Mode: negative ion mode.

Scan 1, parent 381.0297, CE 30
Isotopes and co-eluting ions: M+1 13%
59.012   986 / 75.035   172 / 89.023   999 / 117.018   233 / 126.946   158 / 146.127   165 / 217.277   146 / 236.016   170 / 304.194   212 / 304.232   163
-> Candidate ion formulas, none certain: C11H14N2O11P-, score 0.60. The first would be C11H15N2O11P as [M-H]-. Assuming C11H14N2O11P-: main product ions: 117.018 C4H5O4-, 89.023 C3H5O3-, 59.012 C2H3O2-. Eluted at 5.2 min.

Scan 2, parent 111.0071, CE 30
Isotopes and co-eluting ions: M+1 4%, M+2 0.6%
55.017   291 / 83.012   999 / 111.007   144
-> Ion C5H3O3-, likely [M-H]- of C5H4O3; structure open. This scan alone may not settle the call. Eluted at 5.3 min.
Peak assignments: 55.017 C3H3O- loss of C2O2; 83.012 C4H3O2- loss of CO; 111.007 precursor
Ranked candidates for C5H4O3 [M-H]-: 3-hydroxy-2H-pyran-2-one, O=c1occcc1O, p=0.14; 3-Hydroxy-4H-pyran-4-one, O=c1ccocc1O, p=0.06; other, p=0.80

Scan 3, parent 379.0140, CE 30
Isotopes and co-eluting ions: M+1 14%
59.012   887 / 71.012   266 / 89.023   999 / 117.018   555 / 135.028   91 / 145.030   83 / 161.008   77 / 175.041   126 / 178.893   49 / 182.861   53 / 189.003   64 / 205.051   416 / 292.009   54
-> Fragments with one fitting formula: 89.023 C3H5O3-, 71.012 C3H3O2-, 59.012 C2H3O2-. Eluted at 5.2 min.

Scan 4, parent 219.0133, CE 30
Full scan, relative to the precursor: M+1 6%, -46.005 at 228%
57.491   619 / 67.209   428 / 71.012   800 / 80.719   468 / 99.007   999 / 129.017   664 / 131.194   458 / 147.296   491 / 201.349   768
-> The ion is C7H7O8-. Much of the strong signal is not assigned to this ion. Eluted at 5.5 min.

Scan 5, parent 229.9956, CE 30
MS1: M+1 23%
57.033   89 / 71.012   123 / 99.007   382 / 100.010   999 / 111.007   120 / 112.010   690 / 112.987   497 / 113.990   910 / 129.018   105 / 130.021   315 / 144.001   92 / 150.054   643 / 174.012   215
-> Fragments with one fitting formula: 71.012 C3H3O2-. Eluted at 5.1 min.

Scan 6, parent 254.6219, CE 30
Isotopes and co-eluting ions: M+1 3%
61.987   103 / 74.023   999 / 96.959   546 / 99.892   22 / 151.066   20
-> Likely multiply charged ion. Another ion of the same compound would help confirm this. Eluted at 5.1 min.

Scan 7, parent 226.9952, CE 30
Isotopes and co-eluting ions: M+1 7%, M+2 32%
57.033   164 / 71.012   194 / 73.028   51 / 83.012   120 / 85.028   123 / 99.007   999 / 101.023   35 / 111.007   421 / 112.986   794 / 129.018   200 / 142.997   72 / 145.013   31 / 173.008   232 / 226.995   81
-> Ion C6H8ClO7-, likely [M-H]- of C6H9ClO7; structure open. Eluted at 5.1 min.
Peak assignments: 57.033 C3H5O- loss of C3H3ClO6; 71.012 C3H3O2- loss of C3H5ClO5; 73.028 C3H5O2- loss of C3H3ClO5; 83.012 C4H3O2- loss of C2H5ClO5; 85.028 C4H5O2- loss of C2H3ClO5; 99.007 C4H3O3- loss of C2H5ClO4; 111.007 C5H3O3- loss of CH5ClO4; 112.986 C4HO4- loss of C2H7ClO3; 129.018 C5H5O4- loss of CH3ClO3; 142.997 C5H3O5- loss of CH5ClO2; 173.008 C6H5O6- loss of H3ClO; 226.995 precursor
Ranked candidates: O=C1OC(C(O)CO)C2(O)OC12O as [M+Cl]-, p=0.08; 5-[(1S)-1,2-dihydroxyethyl]-4-hydroperoxyoxolane-2,3-dione, O=C1OC(C(O)CO)C(OO)C1=O as [M+Cl]-, p=0.07; 5-[(1S)-1,2-dihydroxyethyl]-3,3-dihydroxyoxolane-2,4-dione, O=C1OC(C(O)CO)C(=O)C1(O)O as [M+Cl]-, p=0.06; O=C(O)C(O)C(O)C(Cl)C(O)C(=O)O as [M-H]- (in silico), p=0.04; other, p=0.75

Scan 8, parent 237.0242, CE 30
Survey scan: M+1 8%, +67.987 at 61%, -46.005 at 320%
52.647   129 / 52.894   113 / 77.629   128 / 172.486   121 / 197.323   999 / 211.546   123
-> The ion is C7H9O9-. Another ion of the same compound would help confirm this. Much of the strong signal is not assigned to this ion. Eluted at 5.4 min.

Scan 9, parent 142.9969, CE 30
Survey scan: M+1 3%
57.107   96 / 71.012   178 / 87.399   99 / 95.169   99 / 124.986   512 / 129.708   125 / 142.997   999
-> Tentative composition C5H3O5-. This scan alone may not settle the call. Eluted at 5.5 min.
Peak assignments: 71.012 C3H3O2- loss of C2O3; 142.997 precursor

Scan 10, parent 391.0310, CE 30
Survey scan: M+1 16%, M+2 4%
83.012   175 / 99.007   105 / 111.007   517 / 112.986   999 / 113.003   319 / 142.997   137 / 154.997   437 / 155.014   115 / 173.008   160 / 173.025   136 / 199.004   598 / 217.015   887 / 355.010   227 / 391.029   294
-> Neutral losses: 2 H2O to 355.010. Fragments with one fitting formula: 142.997 C5H3O5-. Candidate ion formulas, none certain: C17H12ClN2O7-, score 0.08. Eluted at 5.0 min.

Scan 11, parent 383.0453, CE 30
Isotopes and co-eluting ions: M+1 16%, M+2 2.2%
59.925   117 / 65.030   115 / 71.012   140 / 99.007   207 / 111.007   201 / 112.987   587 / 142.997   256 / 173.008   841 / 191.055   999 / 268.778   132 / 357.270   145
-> Candidate ion formulas, none certain: C12H15O14-, score 0.51; C13H11N4O10-, score 0.22. The first would be C12H16O14 as [M-H]-. Assuming C12H15O14-: fragment formulas: 191.055 C7H11O6-, 173.008 C6H5O6-, 142.997 C5H3O5-, 112.987 C4HO4-, 111.007 C5H3O3-, 99.007 C4H3O3-, 71.012 C3H3O2-. Eluted at 5.1 min.

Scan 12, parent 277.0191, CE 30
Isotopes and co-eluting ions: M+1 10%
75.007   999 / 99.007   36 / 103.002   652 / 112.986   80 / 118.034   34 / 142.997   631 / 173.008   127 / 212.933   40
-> Ion C9H9O10-, likely [M-H]- of C9H10O10; structure open. Eluted at 5.3 min.
Peak assignments: 75.007 C2H3O3-; 103.002 C3H3O4- loss of C6H6O6; 112.986 C4HO4- loss of C5H8O6; 142.997 C5H3O5- loss of C4H6O5; 173.008 C6H5O6- loss of C3H4O4

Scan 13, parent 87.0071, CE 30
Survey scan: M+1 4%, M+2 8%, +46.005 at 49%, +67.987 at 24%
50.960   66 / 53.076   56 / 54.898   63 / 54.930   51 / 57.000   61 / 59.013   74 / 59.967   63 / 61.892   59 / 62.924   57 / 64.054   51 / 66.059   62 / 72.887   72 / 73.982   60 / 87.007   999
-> Likely inorganic or metal-containing ion. Eluted at 5.0 min.

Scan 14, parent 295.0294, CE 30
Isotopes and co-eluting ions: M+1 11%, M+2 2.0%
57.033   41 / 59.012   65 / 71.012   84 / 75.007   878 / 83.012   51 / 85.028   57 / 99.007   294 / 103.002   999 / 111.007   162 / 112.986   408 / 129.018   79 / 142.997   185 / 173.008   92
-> Ion C9H11O11-, likely [M-H]- of C9H12O11; structure open. Eluted at 5.3 min.
Peak assignments: 57.033 C3H5O-; 59.012 C2H3O2-; 71.012 C3H3O2-; 75.007 C2H3O3-; 83.012 C4H3O2-; 85.028 C4H5O2-; 99.007 C4H3O3- loss of C5H8O8; 103.002 C3H3O4- loss of C6H8O7; 111.007 C5H3O3- loss of C4H8O8; 112.986 C4HO4- loss of C5H10O7; 129.018 C5H5O4- loss of C4H6O7; 142.997 C5H3O5- loss of C4H8O6; 173.008 C6H5O6- loss of C3H6O5

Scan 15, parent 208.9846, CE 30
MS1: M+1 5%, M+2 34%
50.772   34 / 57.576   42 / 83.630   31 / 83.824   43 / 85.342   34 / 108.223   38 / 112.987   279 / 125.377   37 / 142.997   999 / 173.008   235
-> Likely Dehydroascorbic acid, O=C1OC(C(O)CO)C(=O)C1=O (C6H6O6, [M+Cl]-). Eluted at 5.3 min.
Peak assignments: 112.987 C4HO4- loss of C2H5ClO2; 142.997 C5H3O5- loss of CH3ClO; 173.008 C6H5O6- loss of HCl
Ranked candidates for C6H6O6 [M+Cl]-: Dehydroascorbic acid, O=C1OC(C(O)CO)C(=O)C1=O, p=0.80; other, p=0.20

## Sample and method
Sample origin: Homo sapiens
Mass spectrometer: Thermo Q Exactive Plus Orbitrap
Material: jejunum lumen supernatant
Method: HILIC, negative mode
Time: time point 7
Sample metadata: factor: Time point 7
Title: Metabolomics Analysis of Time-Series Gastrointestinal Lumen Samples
